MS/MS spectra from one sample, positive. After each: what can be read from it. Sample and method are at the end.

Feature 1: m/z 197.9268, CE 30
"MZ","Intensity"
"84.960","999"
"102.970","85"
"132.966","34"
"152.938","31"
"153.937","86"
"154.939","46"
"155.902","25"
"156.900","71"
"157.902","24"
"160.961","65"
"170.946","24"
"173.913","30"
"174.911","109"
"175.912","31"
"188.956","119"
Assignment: Reads as inorganic or metal-containing ion. Confidence 0.80. Observed at 0.7 min.

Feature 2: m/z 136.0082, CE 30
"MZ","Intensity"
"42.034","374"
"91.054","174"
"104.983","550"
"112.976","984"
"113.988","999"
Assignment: Reads as inorganic or metal-containing ion. Confidence 0.65. Observed at 0.7 min.

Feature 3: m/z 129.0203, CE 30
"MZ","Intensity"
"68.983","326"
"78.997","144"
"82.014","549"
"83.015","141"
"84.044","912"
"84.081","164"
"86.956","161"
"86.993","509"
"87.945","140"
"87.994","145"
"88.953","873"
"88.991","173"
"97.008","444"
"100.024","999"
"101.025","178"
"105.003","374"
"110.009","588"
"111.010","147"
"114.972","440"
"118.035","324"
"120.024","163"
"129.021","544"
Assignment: No formula scored well. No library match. Observed at 0.7 min.

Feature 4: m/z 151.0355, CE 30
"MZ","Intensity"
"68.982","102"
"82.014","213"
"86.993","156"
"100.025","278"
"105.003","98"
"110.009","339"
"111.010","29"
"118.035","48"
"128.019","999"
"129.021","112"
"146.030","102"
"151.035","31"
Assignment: Reads as magnesium adduct ion (MgC5H7N2O2+). Confidence 0.79. Observed at 0.7 min.

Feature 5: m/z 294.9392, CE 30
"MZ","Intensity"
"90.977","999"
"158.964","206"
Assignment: Reads as salt cluster ion (C4O4F6Na3+). Confidence 0.97. Observed at 0.7 min.

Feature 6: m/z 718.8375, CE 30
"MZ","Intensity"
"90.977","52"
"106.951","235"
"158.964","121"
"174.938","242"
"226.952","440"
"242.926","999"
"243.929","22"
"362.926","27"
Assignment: Reads as salt cluster ion (C10H10O20Na10K+). Confidence 0.83. Observed at 0.8 min.

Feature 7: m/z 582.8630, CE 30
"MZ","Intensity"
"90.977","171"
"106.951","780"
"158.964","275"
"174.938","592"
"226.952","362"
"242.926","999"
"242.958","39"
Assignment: Reads as inorganic or metal-containing ion. Confidence 0.80. Observed at 0.8 min.

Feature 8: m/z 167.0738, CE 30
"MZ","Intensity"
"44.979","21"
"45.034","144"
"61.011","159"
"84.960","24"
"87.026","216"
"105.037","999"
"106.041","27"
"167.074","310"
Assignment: Tentatively 2-[2-(2-hydroxyethylsulfanyl)ethoxy]ethanol, OCCOCCSCCO (C6H14O3S, [M+H]+). Confidence 0.70. Observed at 0.8 min.
Fragment ions: 167.074 = precursor; 105.037 = C4H9OS+ loss of C2H6O2; 87.026 = C4H7S+ loss of C2H8O3; 61.011 = C2H5S+; 45.034 = C2H5O+
Possible structures for C6H14O3S [M+H]+ (probability): 2-[2-(2-hydroxyethylsulfanyl)ethoxy]ethanol, OCCOCCSCCO 0.70; other 0.30

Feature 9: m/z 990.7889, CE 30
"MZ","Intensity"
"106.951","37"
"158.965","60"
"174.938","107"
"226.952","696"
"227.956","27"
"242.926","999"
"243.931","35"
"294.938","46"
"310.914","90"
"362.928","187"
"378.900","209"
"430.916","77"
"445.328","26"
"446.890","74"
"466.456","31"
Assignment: Reads as salt cluster ion (C14H14O28Na14K+). Confidence 0.79. Observed at 0.8 min.

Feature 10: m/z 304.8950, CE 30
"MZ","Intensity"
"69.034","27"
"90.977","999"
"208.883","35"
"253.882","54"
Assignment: Reads as inorganic or metal-containing ion. Confidence 0.80. Observed at 0.8 min.

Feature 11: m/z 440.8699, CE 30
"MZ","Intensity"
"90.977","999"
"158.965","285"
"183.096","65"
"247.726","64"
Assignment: Reads as inorganic or metal-containing ion. Confidence 0.65. Observed at 0.8 min.

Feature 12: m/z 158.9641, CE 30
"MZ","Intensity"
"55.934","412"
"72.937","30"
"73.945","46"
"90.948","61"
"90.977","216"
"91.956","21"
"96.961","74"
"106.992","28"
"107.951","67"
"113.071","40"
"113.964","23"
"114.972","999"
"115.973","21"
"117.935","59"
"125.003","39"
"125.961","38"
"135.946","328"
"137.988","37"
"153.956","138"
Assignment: Reads as inorganic or metal-containing ion. Confidence 0.80. Observed at 0.8 min.

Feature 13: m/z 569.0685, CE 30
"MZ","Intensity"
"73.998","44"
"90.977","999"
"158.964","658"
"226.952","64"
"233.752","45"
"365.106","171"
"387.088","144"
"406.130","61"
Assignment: Reads as inorganic or metal-containing ion. Confidence 0.80. Observed at 0.8 min.

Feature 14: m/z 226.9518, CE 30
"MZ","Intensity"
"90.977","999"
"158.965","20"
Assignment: Reads as salt cluster ion (C3HO4F3Na3+). Confidence 0.97. Observed at 0.8 min.

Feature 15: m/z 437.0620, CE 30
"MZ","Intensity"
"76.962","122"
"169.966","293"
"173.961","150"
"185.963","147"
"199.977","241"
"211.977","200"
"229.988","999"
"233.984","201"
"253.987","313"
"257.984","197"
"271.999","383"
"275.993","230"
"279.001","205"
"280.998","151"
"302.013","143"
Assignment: Reads as inorganic or metal-containing ion. Confidence 0.80. Observed at 0.8 min.

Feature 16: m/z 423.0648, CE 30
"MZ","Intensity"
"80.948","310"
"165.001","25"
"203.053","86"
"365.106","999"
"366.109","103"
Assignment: Reads as metal adduct ion. Confidence 0.55. Observed at 0.8 min.

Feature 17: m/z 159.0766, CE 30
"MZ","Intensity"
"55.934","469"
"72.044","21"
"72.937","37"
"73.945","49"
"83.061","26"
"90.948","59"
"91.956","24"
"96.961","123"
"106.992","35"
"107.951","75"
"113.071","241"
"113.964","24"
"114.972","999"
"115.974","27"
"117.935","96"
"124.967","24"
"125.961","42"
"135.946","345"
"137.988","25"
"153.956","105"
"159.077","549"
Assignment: Tentative composition C6H11N2O3+. The call may need more than this one scan. Much of the strong signal is not assigned to this ion. The spectrum may be mixed. Observed at 0.8 min.

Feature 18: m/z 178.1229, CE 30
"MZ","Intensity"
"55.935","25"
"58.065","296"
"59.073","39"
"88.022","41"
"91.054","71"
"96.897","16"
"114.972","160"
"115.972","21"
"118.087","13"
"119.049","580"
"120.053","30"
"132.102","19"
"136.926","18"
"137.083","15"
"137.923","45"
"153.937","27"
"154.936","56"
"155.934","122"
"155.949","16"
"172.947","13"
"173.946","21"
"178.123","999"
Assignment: Composition C11H16NO+; not identified further. A better scan would help confirm this. Confidence 0.96. Observed at 0.8 min.
Fragment ions: 178.123 = precursor; 119.049 = C8H7O+ loss of C3H9N; 91.054 = C7H7+ loss of C4H9NO; 58.065 = C3H8N+

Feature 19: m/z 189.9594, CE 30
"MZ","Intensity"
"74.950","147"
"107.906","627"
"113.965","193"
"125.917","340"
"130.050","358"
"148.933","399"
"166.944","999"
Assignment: Reads as inorganic or metal-containing ion. Confidence 0.80. Observed at 0.8 min.

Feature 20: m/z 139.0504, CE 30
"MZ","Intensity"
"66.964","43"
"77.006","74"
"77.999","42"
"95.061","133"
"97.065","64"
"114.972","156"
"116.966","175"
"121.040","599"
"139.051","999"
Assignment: Tentatively Urocanic acid, O=C(O)C=Cc1cnc[nH]1 (C6H6N2O2, [M+H]+). Confidence 0.53. Observed at 0.8 min.
Fragment ions: 139.051 = precursor; 121.040 = C6H5N2O+ loss of H2O; 95.061 = C5H7N2+ loss of CO2
Possible structures for C6H6N2O2 [M+H]+ (probability): Urocanic acid, O=C(O)C=Cc1cnc[nH]1 0.53; 1H-1,3-diazepine-5-carboxylic acid, O=C(O)C1=CN=CNC=C1 0.04; 2-aminonicotinic acid, Nc1ncccc1C(=O)O 0.04; other 0.39

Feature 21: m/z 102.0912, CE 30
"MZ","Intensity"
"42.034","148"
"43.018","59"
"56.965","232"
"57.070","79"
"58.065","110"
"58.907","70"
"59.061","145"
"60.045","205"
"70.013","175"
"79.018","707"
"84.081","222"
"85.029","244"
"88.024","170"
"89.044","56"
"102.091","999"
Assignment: Tentative composition C5H12NO+. A better scan would help confirm this. Observed at 0.9 min.

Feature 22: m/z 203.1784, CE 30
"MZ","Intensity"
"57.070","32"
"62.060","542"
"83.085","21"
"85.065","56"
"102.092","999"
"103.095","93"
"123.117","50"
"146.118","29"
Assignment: The ion at 102.092 would be the monomer if this is a proton-bound dimer. Fragments with one fitting formula: 123.117 C9H15+. No formula scored well. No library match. The spectrum may be mixed. Observed at 0.9 min.

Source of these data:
MS platform: Thermo Orbitrap Exploris 120
This injection: method: positive ion mode; group: psychrophile; material: sterilized milk culture; treatment: psychrophilic isolate inoculated, 6.5 C for 10 days; strain: isolate B61; chromatography: Reversed phase; ACQUITY UPLC HSS T3 (150 x 2.1mm,1.8um)
Study: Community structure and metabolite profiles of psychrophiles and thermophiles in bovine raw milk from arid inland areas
